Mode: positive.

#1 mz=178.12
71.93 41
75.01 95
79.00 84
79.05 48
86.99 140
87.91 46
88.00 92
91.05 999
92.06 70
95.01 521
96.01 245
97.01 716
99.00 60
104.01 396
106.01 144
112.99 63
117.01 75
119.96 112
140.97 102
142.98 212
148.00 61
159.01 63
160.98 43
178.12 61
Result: Best ion formula, uncertain: C11H16NO+. This scan alone may not settle the call. Observed at 3.9 min.

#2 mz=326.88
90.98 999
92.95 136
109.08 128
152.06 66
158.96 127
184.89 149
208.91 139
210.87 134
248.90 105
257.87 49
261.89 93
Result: Reads as salt cluster ion (C2H6O6Cl2Na4K+). This scan alone may not settle the call. Confidence 0.84. Observed at 7.0 min.

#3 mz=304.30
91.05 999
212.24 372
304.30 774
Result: Best ion formula, uncertain: C21H38N+. This scan alone may not settle the call. Confidence 0.80. Observed at 3.7 min.

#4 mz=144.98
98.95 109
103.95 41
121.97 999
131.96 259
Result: Reads as chromium adduct ion (CrC2H7NO3+). This scan alone may not settle the call. Confidence 0.77. Observed at 6.7 min.

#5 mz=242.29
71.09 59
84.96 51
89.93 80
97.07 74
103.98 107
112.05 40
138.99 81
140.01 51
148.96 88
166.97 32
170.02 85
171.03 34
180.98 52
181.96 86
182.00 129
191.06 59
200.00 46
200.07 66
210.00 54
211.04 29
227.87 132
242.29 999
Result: Best ion formula, uncertain: C16H36N+. This scan alone may not settle the call. Observed at 3.8 min.

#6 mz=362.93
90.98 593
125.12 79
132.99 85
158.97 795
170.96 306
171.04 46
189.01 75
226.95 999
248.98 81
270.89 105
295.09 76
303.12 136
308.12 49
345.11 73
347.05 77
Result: Likely inorganic or metal-containing ion. This scan alone may not settle the call. Confidence 0.66. Observed at 7.0 min.

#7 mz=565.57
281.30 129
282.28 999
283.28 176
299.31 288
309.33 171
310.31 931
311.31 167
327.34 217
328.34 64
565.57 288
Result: [M+H]+ of C36H72N2O2; a weak lead is N-[2-(hexadecanoylamino)ethyl]octadecanamide, CCCCCCCCCCCCCCCCCC(=O)NCCNC(=O)CCCCCCCCCCCCCCC or something close to it. This scan alone may not settle the call. Confidence 0.69. Observed at 5.7 min.
Candidates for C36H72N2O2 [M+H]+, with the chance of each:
- N-[2-(hexadecanoylamino)ethyl]octadecanamide, CCCCCCCCCCCCCCCCCC(=O)NCCNC(=O)CCCCCCCCCCCCCCC (69%)
- not listed (31%)

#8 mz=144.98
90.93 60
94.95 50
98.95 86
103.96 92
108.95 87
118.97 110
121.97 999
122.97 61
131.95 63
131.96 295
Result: Reads as chromium adduct ion (CrC2H7NO3+). This scan alone may not settle the call. Confidence 0.76. Observed at 5.8 min.

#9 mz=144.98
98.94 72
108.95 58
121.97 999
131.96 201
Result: Best ion formula, uncertain: C5H2N2NaS+. This scan alone may not settle the call. Observed at 6.3 min.

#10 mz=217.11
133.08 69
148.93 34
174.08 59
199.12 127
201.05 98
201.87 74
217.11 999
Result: Likely inorganic or metal-containing ion. This scan alone may not settle the call. Confidence 0.71. Observed at 6.0 min.

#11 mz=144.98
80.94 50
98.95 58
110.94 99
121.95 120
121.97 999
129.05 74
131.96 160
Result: Best ion formula, uncertain: C5H2N2NaS+. This scan alone may not settle the call. Observed at 5.1 min.

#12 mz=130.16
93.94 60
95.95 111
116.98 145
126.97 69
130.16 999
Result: Best ion formula, uncertain: C8H20N+. Observed at 6.0 min.

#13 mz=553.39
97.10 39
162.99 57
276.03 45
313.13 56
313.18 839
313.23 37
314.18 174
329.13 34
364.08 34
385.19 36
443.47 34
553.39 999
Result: Best ion formula, uncertain: C30H58NaO5S+. This scan alone may not settle the call. Confidence 0.69. Observed at 5.8 min.
Candidates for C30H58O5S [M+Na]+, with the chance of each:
- Didodecyl 3,3'-sulphinylbispropionate, CCCCCCCCCCCCOC(=O)CC[S+]([O-])CCC(=O)OCCCCCCCCCCCC (24%)
- not listed (76%)

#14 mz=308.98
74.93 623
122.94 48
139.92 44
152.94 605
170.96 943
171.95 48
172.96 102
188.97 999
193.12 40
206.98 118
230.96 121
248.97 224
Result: Likely inorganic or metal-containing ion. Confidence 0.80. Observed at 3.6 min.

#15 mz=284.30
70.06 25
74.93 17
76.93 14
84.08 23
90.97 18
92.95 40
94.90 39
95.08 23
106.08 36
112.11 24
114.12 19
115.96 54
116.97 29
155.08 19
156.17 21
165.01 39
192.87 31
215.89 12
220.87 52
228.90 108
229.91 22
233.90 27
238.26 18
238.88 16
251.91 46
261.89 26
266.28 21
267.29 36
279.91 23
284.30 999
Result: Best ion formula, uncertain: C18H38NO+. This scan alone may not settle the call. Observed at 5.3 min.

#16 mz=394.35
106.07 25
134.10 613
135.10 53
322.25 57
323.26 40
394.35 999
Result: Likely DODPA, CC(C)(C)CC(C)(C)c1ccc(Nc2ccc(C(C)(C)CC(C)(C)C)cc2)cc1 (C28H43N, [M+H]+). Confidence 0.79. Observed at 5.7 min.
Candidates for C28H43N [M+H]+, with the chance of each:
- DODPA, CC(C)(C)CC(C)(C)c1ccc(Nc2ccc(C(C)(C)CC(C)(C)C)cc2)cc1 (79%)
- not listed (21%)

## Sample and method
Mass spectrometer: Maxis II HD Bruker q-TOF
Sample: run type: standard
Project: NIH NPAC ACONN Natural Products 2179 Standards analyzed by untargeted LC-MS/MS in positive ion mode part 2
Keywords: Standards, Natural Products, NIH, Spectral libraries, Pure compounds
Accession: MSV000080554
